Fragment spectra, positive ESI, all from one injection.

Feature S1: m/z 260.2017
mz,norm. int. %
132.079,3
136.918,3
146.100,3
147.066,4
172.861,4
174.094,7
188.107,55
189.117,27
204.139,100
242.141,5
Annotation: Mass differences fit C4H8 to 204.139. Candidate ion formulas, none certain: C17H26NO+, score 0.56. Under C17H26NO+: assigned ions: 204.139 C13H18NO+, 188.107 C12H14NO+. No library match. RT = 29.6 min

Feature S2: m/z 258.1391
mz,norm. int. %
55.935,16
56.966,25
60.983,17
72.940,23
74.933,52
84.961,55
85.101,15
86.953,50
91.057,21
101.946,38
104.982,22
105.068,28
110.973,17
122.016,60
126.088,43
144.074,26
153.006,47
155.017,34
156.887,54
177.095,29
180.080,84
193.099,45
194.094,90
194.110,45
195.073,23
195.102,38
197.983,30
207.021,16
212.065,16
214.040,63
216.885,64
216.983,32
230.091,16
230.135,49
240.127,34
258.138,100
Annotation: No formula scored well. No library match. RT = 29.1 min

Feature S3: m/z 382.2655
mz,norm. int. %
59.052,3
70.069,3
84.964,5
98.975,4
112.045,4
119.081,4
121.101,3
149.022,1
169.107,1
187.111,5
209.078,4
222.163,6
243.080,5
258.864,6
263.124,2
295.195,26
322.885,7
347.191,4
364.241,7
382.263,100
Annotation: Small ions: 121.101 C9H13+, 119.081 C4H11N2O2+. No formula scored well. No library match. RT = 29.2 min

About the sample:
Source given for the study: vinegar
Mass spectrometer: Agilent 5977B,  TripleTOF5600
Material: commercial vinegar
Project: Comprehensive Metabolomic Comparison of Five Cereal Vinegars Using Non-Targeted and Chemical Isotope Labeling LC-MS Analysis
